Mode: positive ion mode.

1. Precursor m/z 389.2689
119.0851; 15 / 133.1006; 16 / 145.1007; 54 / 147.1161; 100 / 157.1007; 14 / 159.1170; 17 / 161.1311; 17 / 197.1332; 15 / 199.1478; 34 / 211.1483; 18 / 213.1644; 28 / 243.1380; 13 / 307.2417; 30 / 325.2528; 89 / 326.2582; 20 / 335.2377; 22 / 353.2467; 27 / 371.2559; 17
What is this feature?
[M+H]+ of C24H36O4; best candidate, uncertain: 3,12-Diketocholanic acid, CC(CCC(=O)O)C1CCC2C3CCC4CC(=O)CCC4(C)C3CC(=O)C12C. Likely class: Steroids and steroid derivatives. Estimated probability 0.69. Eluted at 346 s.
Fragment ions: 119.0851 C9H11+; 133.1006 C10H13+; 145.1007 C11H13+; 147.1161 C11H15+; 157.1007 C12H13+; 159.1170 C12H15+; 161.1311 C12H17+; 199.1478 C15H19+ (C9H18O4 lost); 211.1483 C16H19+ (C8H18O4 lost); 243.1380 C16H19O2+ (C8H18O2 lost); 307.2417 C23H31+ (CH6O4 lost); 353.2467 C24H33O2+ (2 H2O lost); 371.2559 C24H35O3+ (H2O lost)
Ranked candidates for C24H36O4 [M+H]+: 0.69 3,12-Diketocholanic acid, CC(CCC(=O)O)C1CCC2C3CCC4CC(=O)CCC4(C)C3CC(=O)C12C; 0.03 7,12-Dioxo-5beta-cholan-24-oic acid, CC(CCC(=O)O)C1CCC2C3C(=O)CC4CCCCC4(C)C3CC(=O)C12C; 0.28 none of these

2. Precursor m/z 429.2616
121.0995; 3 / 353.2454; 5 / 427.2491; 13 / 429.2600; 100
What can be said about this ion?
Best ion formula, uncertain: C24H38NaO5+. Eluted at 294 s.

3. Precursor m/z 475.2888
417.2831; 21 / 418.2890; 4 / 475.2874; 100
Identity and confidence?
C22H44NaO9+; most likely C22H44O9 as [M+Na]+. No structure assigned. This scan alone may not settle the call. Estimated probability 0.75. Eluted at 352 s.
Fragment ions: 417.2831 C22H41O7+ (H3NaO2 lost); 475.2874 C22H44NaO9+ (precursor)
Ranked candidates for C22H44O9 [M+Na]+: 0.33 CCCCCCCCOCCOCCOCCOCCOCCOCCOCC(=O)O; 0.67 none of these

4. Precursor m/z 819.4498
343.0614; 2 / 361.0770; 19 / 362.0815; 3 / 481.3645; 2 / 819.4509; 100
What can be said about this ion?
The ion is C42H68NaO14+. Eluted at 324 s.

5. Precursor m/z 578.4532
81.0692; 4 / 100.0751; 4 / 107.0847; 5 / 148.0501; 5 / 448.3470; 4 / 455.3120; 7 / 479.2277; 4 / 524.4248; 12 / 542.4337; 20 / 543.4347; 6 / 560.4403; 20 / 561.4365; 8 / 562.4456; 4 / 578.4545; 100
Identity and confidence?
Precursor loses H2O to 560.4403. Small ions: 107.0847 C8H11+, 100.0751 C5H10NO+, 81.0692 C6H9+. Eluted at 265 s.

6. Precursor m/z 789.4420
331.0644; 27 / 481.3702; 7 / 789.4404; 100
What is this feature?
Tentatively Soyasaponin IV, CC1(C)CC(O)C2(C)CCC3(C)C(=CCC4C5(C)CCC(OC6OC(C(=O)O)C(O)C(O)C6OC6OCC(O)C(O)C6O)C(C)(CO)C5CCC43C)C2C1 or a related isomer (C41H66O13, [M+Na]+). This scan alone may not settle the call. Estimated probability 0.69. Eluted at 327 s.
Fragment ions: 331.0644 C13H15O10+; 481.3702 C25H53O8+; 789.4404 C41H66NaO13+ (precursor)
Ranked candidates for C41H66O13 [M+Na]+: 0.19 Soyasaponin IV, CC1(C)CC(O)C2(C)CCC3(C)C(=CCC4C5(C)CCC(OC6OC(C(=O)O)C(O)C(O)C6OC6OCC(O)C(O)C6O)C(C)(CO)C5CCC43C)C2C1; 0.81 none of these

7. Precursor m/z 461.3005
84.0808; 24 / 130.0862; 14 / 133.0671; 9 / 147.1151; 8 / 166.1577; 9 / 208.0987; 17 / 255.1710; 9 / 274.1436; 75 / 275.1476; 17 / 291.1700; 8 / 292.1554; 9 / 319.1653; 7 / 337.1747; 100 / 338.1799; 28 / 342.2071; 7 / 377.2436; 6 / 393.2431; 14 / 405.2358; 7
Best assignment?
C26H41N2O5+; most likely C26H40N2O5 as [M+H]+. No structure assigned. Estimated probability 0.84. Eluted at 299 s.
Fragment ions: 84.0808 C5H10N+; 130.0862 C6H12NO2+; 166.1577 C11H20N+; 208.0987 C14H12N2+•; 274.1436 C16H20NO3+ (C10H21NO2 lost); 291.1700 C16H23N2O3+ (C10H18O2 lost); 319.1653 C17H23N2O4+ (C9H18O lost); 337.1747 C17H25N2O5+ (C9H16 lost); 377.2436 C21H33N2O4+ (C5H8O lost); 405.2358 C22H33N2O5+ (C4H8 lost)

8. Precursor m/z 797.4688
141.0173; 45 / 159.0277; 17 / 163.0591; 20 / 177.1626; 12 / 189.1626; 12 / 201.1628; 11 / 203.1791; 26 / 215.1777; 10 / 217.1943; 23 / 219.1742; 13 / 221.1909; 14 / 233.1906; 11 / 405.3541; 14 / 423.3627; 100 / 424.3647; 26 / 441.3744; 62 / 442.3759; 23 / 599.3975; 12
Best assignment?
The ion is C42H69O14+. Eluted at 323 s.

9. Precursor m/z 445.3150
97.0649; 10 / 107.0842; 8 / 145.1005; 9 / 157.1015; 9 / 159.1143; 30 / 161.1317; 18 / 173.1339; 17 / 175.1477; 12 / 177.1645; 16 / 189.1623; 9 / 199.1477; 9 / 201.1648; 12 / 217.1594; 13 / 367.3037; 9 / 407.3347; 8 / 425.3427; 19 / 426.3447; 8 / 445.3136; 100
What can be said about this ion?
Small ions: 161.1317 C12H17+, 145.1005 C11H13+, 97.0649 C6H9O+. Eluted at 397 s.

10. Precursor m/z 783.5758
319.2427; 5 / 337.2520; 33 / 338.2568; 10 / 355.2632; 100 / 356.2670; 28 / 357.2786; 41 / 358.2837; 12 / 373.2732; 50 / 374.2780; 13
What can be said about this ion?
Tentatively CC(CCC(=O)O)C1CCC2C3C(O)CC4CC(OC(=O)CCC(C)C5CCC6C7C(O)CC8CC(O)CCC8(C)C7CC(O)C56C)CCC4(C)C3CCC12C or a related isomer (C48H78O8, [M+H]+). Estimated probability 0.51. Eluted at 363 s.
Fragment ions: 337.2520 C24H33O+; 355.2632 C24H35O2+; 357.2786 C24H37O2+; 373.2732 C24H37O3+
Ranked candidates for C48H78O8 [M+H]+: 0.38 CC(CCC(=O)O)C1CCC2C3C(O)CC4CC(OC(=O)CCC(C)C5CCC6C7C(O)CC8CC(O)CCC8(C)C7CC(O)C56C)CCC4(C)C3CCC12C; 0.10 CC(CCC(=O)OC1CCC2(C)C(C1)CC(O)C1C2CC(O)C2(C)C(C(C)CCC(=O)O)CCC12)C1CCC2C3CCC4CC(O)CCC4(C)C3CC(O)C12C; 0.07 CC(CCC(=O)OC1CCC2(C)C(C1)CC(O)C1C2CC(O)C2(C)C(C(C)CCC(=O)O)CCC12)C1CCC2C3C(O)CC4CC(O)CCC4(C)C3CCC12C; 0.45 none of these

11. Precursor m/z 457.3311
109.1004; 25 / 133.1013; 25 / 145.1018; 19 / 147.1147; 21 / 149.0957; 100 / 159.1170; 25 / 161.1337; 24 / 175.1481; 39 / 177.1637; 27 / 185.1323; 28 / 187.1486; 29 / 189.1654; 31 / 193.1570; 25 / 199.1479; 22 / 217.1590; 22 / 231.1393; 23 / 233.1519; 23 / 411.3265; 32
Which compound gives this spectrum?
C29H45O4+; most likely C29H44O4 as [M+H]+. No structure assigned. Estimated probability 0.84. Eluted at 379 s.
Fragment ions: 109.1004 C8H13+; 133.1013 C10H13+; 149.0957 C10H13O+; 159.1170 C12H15+; 175.1481 C13H19+; 177.1637 C13H21+; 185.1323 C14H17+; 193.1570 C13H21O+; 199.1479 C15H19+; 233.1519 C15H21O2+
Ranked candidates for C29H44O4 [M+H]+: 0.11 30-Norhederagenin, C=C1CCC2(C(=O)O)CCC3(C)C(=CCC4C5(C)CCC(O)C(C)(CO)C5CCC43C)C2C1; 0.04 CC(C)=CCCC1=C2C(CC3(C)C2CC(O)C2C4(C)CCC(O)C(C)C4CCC23C)OC1=O; 0.85 none of these

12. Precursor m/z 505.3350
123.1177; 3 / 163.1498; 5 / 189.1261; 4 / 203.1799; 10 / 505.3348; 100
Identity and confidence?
Best ion formula, uncertain: C30H49O4S+. Eluted at 351 s.

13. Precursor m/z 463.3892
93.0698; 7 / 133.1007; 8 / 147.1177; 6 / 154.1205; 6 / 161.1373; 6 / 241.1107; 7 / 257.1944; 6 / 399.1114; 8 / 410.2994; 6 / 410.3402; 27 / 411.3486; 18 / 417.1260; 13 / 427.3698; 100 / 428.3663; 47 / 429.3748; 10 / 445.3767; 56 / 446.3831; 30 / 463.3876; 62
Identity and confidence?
Precursor loses H2O to 445.3767. Small ions: 133.1007 C10H13+, 93.0698 C7H9+. Eluted at 290 s.

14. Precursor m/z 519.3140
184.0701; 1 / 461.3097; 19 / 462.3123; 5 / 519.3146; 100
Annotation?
[M+Na]+ of C24H48O10; best candidate, uncertain: CCCCCCCCOCCOCCOCCOCCOCCOCCOCCOCC(=O)O. Likely class: Carboxylic acids and derivatives. Estimated probability 0.60. Eluted at 354 s.
Fragment ions: 461.3097 C24H45O8+ (H3NaO2 lost); 519.3146 C24H48NaO10+ (precursor)
Ranked candidates for C24H48O10 [M+Na]+: 0.60 CCCCCCCCOCCOCCOCCOCCOCCOCCOCCOCC(=O)O; 0.40 none of these

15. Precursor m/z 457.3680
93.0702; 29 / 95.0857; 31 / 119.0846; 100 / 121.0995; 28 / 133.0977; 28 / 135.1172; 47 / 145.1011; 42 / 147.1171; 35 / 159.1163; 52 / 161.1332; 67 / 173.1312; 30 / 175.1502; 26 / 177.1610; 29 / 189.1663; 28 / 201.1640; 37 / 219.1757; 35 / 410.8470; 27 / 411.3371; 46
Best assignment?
The ion is C30H49O3+. Eluted at 350 s.

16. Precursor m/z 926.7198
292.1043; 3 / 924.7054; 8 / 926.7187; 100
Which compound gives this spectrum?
Best ion formula, uncertain: C60H96NO6+. This scan alone may not settle the call. Eluted at 309 s.

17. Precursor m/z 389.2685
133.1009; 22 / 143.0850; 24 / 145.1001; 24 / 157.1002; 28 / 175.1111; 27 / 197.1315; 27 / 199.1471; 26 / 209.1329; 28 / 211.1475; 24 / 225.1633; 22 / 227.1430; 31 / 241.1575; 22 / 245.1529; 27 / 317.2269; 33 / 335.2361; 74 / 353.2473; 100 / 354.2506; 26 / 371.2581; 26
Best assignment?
Likely 7-Ketodeoxycholic acid, CC(CCC(=O)O)C1CCC2C3C(=O)CC4CC(O)CCC4(C)C3CC(O)C12C (C24H38O5, [M+H-H2O]+). Likely class: Steroids and steroid derivatives. Estimated probability 0.74. Eluted at 294 s.
Fragment ions: 133.1009 C10H13+; 143.0850 C11H11+; 145.1001 C11H13+; 157.1002 C12H13+; 175.1111 C12H15O+; 197.1315 C15H17+ (C9H20O4 lost); 199.1471 C15H19+ (C9H18O4 lost); 211.1475 C16H19+ (C8H18O4 lost); 225.1633 C17H21+ (C7H16O4 lost); 227.1430 C16H19O+ (C8H18O3 lost); 241.1575 C17H21O+ (C7H16O3 lost); 245.1529 C16H21O2+ (C8H16O2 lost); 335.2361 C24H31O+ (3 H2O lost); 353.2473 C24H33O2+ (2 H2O lost); 371.2581 C24H35O3+ (H2O lost)
Ranked candidates: 0.74 7-Ketodeoxycholic acid, CC(CCC(=O)O)C1CCC2C3C(=O)CC4CC(O)CCC4(C)C3CC(O)C12C as [M+H-H2O]+; 0.04 9(11),(5beta)-Cholenic acid-3alpha-ol-12-one, CC(CCC(=O)O)C1CCC2C3CCC4CC(O)CCC4(C)C3=CC(=O)C12C as [M+H]+; 0.22 none of these

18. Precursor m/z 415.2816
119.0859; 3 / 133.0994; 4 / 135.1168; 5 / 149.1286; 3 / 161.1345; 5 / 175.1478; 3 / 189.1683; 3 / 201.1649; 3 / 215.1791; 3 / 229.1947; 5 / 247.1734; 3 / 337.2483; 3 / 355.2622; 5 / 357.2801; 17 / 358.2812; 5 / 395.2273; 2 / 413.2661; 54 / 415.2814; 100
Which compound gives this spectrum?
The ion is C24H40NaO4+. This scan alone may not settle the call. Eluted at 361 s.

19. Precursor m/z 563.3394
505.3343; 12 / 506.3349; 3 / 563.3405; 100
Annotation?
[M+Na]+ of C26H52O11; best candidate, uncertain: CCCCCCCCOCCOCCOCCOCCOCCOCCOCCOCCOCC(=O)O. This scan alone may not settle the call. Estimated probability 0.60. Eluted at 356 s.
Ranked candidates for C26H52O11 [M+Na]+: 0.60 CCCCCCCCOCCOCCOCCOCCOCCOCCOCCOCCOCC(=O)O; 0.40 none of these

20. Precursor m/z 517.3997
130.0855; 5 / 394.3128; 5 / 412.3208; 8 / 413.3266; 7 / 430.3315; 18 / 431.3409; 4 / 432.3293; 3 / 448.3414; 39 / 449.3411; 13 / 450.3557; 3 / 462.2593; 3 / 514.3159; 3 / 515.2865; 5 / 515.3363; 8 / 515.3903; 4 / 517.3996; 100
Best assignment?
Tentative formulas, best first: C31H53N2O4+ (score 0.80, explains 64%). Top candidate: [M+H]+ of C31H52N2O4. Under C31H53N2O4+: peaks explained: 450.3557 C27H48NO4+, 448.3414 C27H46NO4+, 431.3409 C30H43N2+, 430.3315 C27H44NO3+, 412.3208 C27H42NO2+, 130.0855 C6H12NO2+. Eluted at 266 s.

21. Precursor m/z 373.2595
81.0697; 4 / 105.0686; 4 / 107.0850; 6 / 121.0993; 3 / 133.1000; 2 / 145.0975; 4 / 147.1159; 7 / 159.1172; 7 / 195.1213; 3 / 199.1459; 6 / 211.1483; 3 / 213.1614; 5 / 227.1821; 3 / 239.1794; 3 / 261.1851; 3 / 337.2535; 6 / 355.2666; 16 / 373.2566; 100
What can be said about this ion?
Small ions: 147.1159 C11H15+, 107.0850 C8H11+, 81.0697 C6H9+. Eluted at 348 s.

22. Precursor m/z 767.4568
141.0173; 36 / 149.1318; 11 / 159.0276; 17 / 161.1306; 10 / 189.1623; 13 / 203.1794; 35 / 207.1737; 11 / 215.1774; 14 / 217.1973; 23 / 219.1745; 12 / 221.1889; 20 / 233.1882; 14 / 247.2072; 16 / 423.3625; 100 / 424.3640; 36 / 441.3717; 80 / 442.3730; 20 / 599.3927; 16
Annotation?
The ion is C41H67O13+. Estimated probability 0.99. Eluted at 326 s.
Fragment ions: 141.0173 C6H5O4+; 149.1318 C11H17+; 159.0276 C6H7O5+; 189.1623 C14H21+; 203.1794 C15H23+; 207.1737 C14H23O+; 219.1745 C15H23O+; 221.1889 C15H25O+; 233.1882 C16H25O+; 441.3717 C30H49O2+; 599.3927 C36H55O7+ (C5H12O6 lost)

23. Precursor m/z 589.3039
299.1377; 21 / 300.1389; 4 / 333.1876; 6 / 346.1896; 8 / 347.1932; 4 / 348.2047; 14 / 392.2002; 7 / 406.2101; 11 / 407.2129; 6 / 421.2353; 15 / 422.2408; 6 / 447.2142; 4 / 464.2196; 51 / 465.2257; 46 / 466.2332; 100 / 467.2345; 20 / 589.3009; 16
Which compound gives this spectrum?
C33H41N4O6+; most likely C33H40N4O6 as [M+H]+. No structure assigned. Likely class: Tetrapyrroles and derivatives. Estimated probability 0.86. Eluted at 279 s.
Fragment ions: 299.1377 C17H19N2O3+; 346.1896 C22H24N3O+; 348.2047 C22H26N3O+; 392.2002 C28H26NO+ (C5H15N3O5 lost); 406.2101 C24H28N3O3+ (C9H13NO3 lost); 421.2353 C27H33O4+ (C6H8N4O2 lost); 447.2142 C28H31O5+ (C5H10N4O lost); 464.2196 C31H30NO3+ (C2H11N3O3 lost); 465.2257 C28H33O6+ (C5H8N4 lost); 589.3009 C33H41N4O6+ (precursor)
Ranked candidates for C33H40N4O6 [M+H]+: 0.13 CC=C1C(=CC2=NC(=Cc3[nH]c(CC4NC(=O)C(CC)=C4C)c(C)c3CCC(=O)O)C(CCC(=O)O)=C2C)NC(=O)C1C (in silico); 0.87 none of these

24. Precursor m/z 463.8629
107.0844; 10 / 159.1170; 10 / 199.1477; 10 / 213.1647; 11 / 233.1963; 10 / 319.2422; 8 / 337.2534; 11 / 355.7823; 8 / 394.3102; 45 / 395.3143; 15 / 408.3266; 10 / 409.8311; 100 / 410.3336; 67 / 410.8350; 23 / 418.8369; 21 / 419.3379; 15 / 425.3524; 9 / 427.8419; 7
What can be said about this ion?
No confident match or formula. Eluted at 330 s.

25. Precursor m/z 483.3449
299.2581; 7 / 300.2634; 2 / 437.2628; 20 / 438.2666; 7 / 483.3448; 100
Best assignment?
The ion is C29H48NaO4+. Another ion of the same compound would help confirm this. Eluted at 359 s.

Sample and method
Source: Mus musculus
Instrument: maXis
Method: C18 UHPLC maXis positive
Latitude and longitude as deposited: 34.15 N, 118.14 W
Time: post-injection day 9
Extract: 50% methanol
Genotype: ChAT-Cre
Material: fecal pellet
Treatment: DREADD stimulation
Data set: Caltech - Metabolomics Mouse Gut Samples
